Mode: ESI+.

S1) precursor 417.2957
106.0474 339
145.0605 368 C5H9N2O3+
163.0708 163 C5H11N2O4+
199.1664 155 C12H23O2+
237.2200 170 C16H29O+
266.2483 135
284.2570 60 C17H34NO2+
294.2416 61 C18H32NO2+
312.2520 999 C18H34NO3+
313.2544 186
399.2846 532 C21H39N2O5+
400.2877 114
415.2647 455
417.2976 98
Annotation?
C21H41N2O6+; most likely C21H40N2O6 as [M+H]+. No structure assigned. (p = 0.88). RT 5.6 min.
Candidates for C21H40N2O6 [M+H]+, with the chance of each: CCCCCCCCCCCCCC(O)CC(=O)NCC(=O)NC(CO)C(=O)O (in silico): 17%; CC(C)CCCCCCCCCCC(O)CC(=O)NCC(=O)NC(CO)C(=O)O (in silico): 4%; not listed: 79%

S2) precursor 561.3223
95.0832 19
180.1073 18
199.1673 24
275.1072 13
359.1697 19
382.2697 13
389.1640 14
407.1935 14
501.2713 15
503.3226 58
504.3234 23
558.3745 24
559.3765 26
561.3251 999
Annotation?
No confident formula. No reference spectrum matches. RT 5.6 min.

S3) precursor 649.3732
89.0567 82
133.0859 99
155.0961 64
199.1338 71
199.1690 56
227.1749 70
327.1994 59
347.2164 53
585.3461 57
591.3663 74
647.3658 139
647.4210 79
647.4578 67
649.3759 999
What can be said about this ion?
Tentative composition C30H58NaO13+. This scan alone may not settle the call. RT 5.7 min.

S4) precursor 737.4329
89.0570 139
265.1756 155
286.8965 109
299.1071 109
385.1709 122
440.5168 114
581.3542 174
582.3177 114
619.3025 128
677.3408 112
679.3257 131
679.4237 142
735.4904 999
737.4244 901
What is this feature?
Tentative composition C34H66NaO15+. Another ion of the same compound would help confirm this. RT 5.7 min.

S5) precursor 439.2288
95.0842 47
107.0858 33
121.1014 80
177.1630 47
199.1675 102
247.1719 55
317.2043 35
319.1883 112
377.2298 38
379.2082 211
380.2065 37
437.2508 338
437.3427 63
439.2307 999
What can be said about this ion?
Small ions: 107.0858 C8H11+. No confident formula. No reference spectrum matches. RT 5.7 min.

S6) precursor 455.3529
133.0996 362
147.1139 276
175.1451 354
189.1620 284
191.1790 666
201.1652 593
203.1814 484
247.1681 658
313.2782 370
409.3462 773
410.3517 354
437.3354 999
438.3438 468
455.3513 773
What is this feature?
The ion is C30H47O3+. RT 5.7 min.

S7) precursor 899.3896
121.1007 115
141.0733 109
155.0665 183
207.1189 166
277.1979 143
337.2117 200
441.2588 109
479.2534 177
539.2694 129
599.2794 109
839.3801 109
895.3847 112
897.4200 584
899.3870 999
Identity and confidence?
Tentative composition C41H64NaO20+. This scan alone may not settle the call. RT 5.7 min.

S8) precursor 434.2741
77.0356 101
79.0514 127
95.0815 97
97.1003 184 C7H13+
121.1000 351 C9H13+
135.1131 177
149.1322 97 C11H17+
177.1616 495 C13H21+
178.1660 123
237.1831 305 C15H25O2+
295.2309 103
297.2058 499
355.2519 134
357.2279 999
Annotation?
The ion is C21H40NO8+. This scan alone may not settle the call. (p = 0.92). RT 5.7 min.

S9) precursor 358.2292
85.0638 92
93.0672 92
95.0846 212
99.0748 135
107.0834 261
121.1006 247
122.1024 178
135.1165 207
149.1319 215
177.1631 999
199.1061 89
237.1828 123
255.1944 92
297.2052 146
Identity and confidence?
Small ions: 149.1319 C11H17+, 135.1165 C10H15+, 121.1006 C9H13+, 95.0846 C7H11+. No confident formula. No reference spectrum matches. RT 5.7 min.

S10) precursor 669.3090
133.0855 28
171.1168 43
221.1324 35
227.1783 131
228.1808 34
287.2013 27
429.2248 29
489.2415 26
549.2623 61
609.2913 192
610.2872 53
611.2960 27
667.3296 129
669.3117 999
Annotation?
Precursor loses C6H12O6 to 489.2415. No confident formula. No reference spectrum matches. RT 5.7 min.

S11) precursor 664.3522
95.0847 111 C7H11+
145.1019 114
157.1008 81 C12H13+
171.1165 109 C13H15+
221.1376 87 C10H21O5+
227.1786 999 C17H23+
228.1819 219
287.1990 245 C19H27O2+
347.2200 124 C21H31O4+
549.2748 90
587.3062 472
588.3085 84
609.2839 261
664.3542 140 C31H54NO14+ precursor
What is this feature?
Tentative composition C31H54NO14+. Another ion of the same compound would help confirm this. (p = 0.80). RT 5.7 min.

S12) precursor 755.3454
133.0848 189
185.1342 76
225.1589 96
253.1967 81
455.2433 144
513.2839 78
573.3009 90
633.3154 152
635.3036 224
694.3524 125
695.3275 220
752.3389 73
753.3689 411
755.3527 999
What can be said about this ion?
No confident formula. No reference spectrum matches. RT 5.7 min.

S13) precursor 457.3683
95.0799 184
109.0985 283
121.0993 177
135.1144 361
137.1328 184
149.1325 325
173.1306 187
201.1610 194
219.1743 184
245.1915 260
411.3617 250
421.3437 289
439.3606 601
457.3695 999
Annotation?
Precursor loses 2 H2O to 421.3437, CH2O2 to 411.3617. No confident formula. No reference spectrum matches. RT 5.8 min.

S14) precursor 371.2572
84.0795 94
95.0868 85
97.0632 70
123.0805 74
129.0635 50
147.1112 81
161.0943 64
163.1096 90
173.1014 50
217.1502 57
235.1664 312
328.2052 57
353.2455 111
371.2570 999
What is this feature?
Precursor loses H2O to 353.2455. Small ions: 123.0805 C8H11O+, 84.0795 C5H10N+. No confident formula. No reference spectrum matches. RT 5.8 min.

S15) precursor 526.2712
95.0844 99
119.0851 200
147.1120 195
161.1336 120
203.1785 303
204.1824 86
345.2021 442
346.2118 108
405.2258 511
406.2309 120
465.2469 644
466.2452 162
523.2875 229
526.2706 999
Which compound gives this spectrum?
Precursor loses C2H4O2 to 466.2452. Small ions: 119.0851 C9H11+, 95.0844 C7H11+. No confident formula. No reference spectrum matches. RT 5.8 min.

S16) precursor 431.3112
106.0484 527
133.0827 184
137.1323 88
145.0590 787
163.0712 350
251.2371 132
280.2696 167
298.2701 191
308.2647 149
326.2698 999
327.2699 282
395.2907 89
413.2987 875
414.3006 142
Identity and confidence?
Tentative composition C27H43O4+. This scan alone may not settle the call. Much of the strong signal is not assigned to this ion. RT 5.8 min.

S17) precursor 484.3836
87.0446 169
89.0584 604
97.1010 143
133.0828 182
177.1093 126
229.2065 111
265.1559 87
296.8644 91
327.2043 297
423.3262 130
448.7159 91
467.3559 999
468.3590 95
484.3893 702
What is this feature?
Precursor loses NH3 to 467.3559. Small ions: 97.1010 C7H13+, 89.0584 C4H9O2+. No confident formula. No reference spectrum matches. RT 5.9 min.

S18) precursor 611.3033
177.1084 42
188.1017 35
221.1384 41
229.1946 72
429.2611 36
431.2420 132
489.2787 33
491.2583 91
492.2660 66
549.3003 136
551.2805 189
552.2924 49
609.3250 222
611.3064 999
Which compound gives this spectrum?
Precursor loses C2H4O2 to 551.2805. No confident formula. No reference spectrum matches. RT 5.9 min.

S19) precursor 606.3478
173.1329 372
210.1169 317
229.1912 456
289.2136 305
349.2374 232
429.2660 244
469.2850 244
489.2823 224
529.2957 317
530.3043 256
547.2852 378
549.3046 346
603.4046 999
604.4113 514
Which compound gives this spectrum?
Tentative composition C29H52NO12+. This scan alone may not settle the call. RT 5.9 min.

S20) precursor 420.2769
89.0572 162
120.0100 389 C3H6NO2S+
122.0275 191
150.0544 158 C8H8NO2+
160.0399 260 C6H10NO2S+
178.0517 382 C6H12NO3S+
179.0358 696 C6H11O4S+
196.0614 847 C6H14NO4S+
299.2603 224
312.2510 458 C18H34NO3+
313.2592 191
344.2217 999 C18H34NO3S+
345.2302 313
420.2752 333 C21H42NO5S+ precursor
What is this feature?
Tentative composition C21H42NO5S+. (p = 0.59). RT 6.0 min.

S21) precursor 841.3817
117.0881 74
163.1133 57
181.1005 55 C14H13+
279.2112 240
280.2158 64
601.3026 54
661.3259 81
721.3482 140
780.4072 61
781.3588 245
782.3594 161
782.4161 68
839.4037 248
841.3796 999 C41H54N8NaO10+ precursor
Identity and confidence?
Tentative composition C41H54N8NaO10+. This scan alone may not settle the call. (p = 0.79). RT 6.0 min.

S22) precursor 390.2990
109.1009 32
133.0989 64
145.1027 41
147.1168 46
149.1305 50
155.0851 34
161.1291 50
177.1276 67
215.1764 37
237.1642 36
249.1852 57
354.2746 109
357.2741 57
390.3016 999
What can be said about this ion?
Precursor loses 2 H2O to 354.2746. Small ions: 155.0851 C12H11+, 147.1168 C11H15+, 109.1009 C8H13+. No confident formula. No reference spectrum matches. RT 6.0 min.

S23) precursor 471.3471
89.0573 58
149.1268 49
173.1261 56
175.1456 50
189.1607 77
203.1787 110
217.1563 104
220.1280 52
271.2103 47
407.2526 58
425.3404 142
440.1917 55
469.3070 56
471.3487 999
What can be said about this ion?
Precursor loses CH2O2 to 425.3404. No confident formula. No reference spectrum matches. RT 6.0 min.

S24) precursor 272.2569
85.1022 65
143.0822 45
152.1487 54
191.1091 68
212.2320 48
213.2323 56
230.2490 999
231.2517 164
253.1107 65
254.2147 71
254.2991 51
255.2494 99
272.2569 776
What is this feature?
The ion is C16H34NO2+. This scan alone may not settle the call. RT 6.0 min.

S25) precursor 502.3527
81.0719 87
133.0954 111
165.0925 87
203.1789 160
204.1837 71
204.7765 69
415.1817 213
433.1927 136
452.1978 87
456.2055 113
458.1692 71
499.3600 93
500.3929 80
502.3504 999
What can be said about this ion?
Tentative composition C30H48NO5+. This scan alone may not settle the call. RT 6.0 min.

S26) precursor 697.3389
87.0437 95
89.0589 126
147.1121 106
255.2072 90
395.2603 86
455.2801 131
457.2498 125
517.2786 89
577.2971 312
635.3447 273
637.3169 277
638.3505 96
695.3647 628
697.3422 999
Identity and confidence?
Precursor loses C2H4O2 to 637.3169. Small ions: 89.0589 C4H9O2+, 87.0437 C4H7O2+. No confident formula. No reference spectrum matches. RT 6.0 min.

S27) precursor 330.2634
76.0377 999 C2H6NO2+
83.0837 140 C6H11+
97.0987 80
106.0509 73
111.1151 85 C8H15+
123.1141 128
135.1145 99 C10H15+
139.1495 60
149.1292 59
219.2082 177 C16H27+
237.2184 155 C16H29O+
312.2538 962
313.2567 141
330.2621 345 C18H36NO4+ precursor
Which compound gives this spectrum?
[M+H]+ of C18H35NO4; probably 3-hydroxyhexadecanoyl glycine, CCCCCCCCCCCCCC(O)CC(=O)NCC(=O)O or a near isomer. Class: Carboxylic acids and derivatives. (p = 0.79). RT 6.0 min.
Candidates for C18H35NO4 [M+H]+, with the chance of each: 3-hydroxyhexadecanoyl glycine, CCCCCCCCCCCCCC(O)CC(=O)NCC(=O)O: 79%; not listed: 21%

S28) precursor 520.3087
103.0365 81
105.0666 105
109.1006 81 C8H13+
121.0999 88 C9H13+
133.1012 147 C10H13+
147.1151 169 C11H15+
203.1784 999 C15H23+
204.1837 158
383.2365 87 C21H35O6+
443.2578 362 C23H39O8+
444.2654 195
449.1729 91
454.1657 90
472.1830 88
Identity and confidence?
Tentative composition C25H46NO10+. This scan alone may not settle the call. (p = 0.90). RT 6.0 min.

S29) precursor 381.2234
85.1002 42 C6H13+
121.0993 40 C9H13+
123.0786 26 C8H11O+
123.1175 59
171.0144 27
231.1765 26
261.1818 47
321.2045 220 C19H29O4+
322.2123 44
359.2026 31
363.2093 27 C19H32NaO5+
376.9514 29
379.2967 43
381.2237 999 C19H34NaO6+ precursor
Identity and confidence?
Tentative composition C19H34NaO6+. This scan alone may not settle the call. (p = 0.80). RT 6.1 min.

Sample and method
Species: Homo sapiens
MS platform: maXis
Preparation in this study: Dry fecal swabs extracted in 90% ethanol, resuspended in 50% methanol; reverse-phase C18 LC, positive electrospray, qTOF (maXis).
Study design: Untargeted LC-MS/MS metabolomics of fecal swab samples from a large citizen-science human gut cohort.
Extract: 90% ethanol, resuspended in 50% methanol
Material: feces
Clinical group: unhealthy (not otherwise specified)
Data set: AmericanGut3K dataset
